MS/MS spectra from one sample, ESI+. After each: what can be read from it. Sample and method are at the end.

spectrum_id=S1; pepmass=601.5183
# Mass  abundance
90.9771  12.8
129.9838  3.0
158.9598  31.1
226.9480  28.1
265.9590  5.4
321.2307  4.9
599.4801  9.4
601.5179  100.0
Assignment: Likely inorganic or metal-containing ion. Estimated probability 0.80. RT = 10.2 min

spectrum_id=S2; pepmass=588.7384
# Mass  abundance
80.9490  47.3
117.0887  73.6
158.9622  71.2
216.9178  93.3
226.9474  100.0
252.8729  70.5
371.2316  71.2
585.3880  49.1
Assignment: Likely inorganic or metal-containing ion. Estimated probability 0.65. RT = 10.2 min

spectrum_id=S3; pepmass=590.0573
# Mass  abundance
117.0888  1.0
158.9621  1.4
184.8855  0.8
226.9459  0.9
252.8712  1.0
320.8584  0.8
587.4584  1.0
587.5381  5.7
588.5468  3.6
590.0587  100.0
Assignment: Likely inorganic or metal-containing ion. Estimated probability 0.80. RT = 10.2 min

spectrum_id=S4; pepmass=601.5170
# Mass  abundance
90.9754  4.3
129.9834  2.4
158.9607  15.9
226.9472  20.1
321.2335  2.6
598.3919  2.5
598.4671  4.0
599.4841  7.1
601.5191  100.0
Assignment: Likely inorganic or metal-containing ion. Estimated probability 0.80. RT = 10.3 min

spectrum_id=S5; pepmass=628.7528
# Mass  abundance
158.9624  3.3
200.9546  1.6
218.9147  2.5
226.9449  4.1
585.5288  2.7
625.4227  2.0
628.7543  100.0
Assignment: Likely inorganic or metal-containing ion. Estimated probability 0.80. RT = 10.5 min

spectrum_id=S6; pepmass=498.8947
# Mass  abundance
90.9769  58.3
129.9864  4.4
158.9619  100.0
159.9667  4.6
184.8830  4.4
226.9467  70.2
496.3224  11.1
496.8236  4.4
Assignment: Likely inorganic or metal-containing ion. Estimated probability 0.80. RT = 10.7 min

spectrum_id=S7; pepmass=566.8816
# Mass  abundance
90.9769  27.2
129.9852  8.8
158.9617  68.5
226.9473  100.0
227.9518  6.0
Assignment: Likely inorganic or metal-containing ion. Estimated probability 0.80. RT = 10.7 min

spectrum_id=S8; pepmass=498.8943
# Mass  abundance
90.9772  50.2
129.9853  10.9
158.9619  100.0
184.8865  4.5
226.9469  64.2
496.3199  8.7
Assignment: Likely inorganic or metal-containing ion. Estimated probability 0.80. RT = 10.7 min

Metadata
Species: Mus musculus
MS platform: impact
Study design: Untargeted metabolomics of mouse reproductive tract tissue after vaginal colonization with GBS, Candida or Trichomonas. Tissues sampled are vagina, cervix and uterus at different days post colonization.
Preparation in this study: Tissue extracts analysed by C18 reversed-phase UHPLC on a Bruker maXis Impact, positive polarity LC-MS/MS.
Material: uterus
Method: C18 RP-UHPLC positive maXis Impact
Treatment: Trichomonas colonization
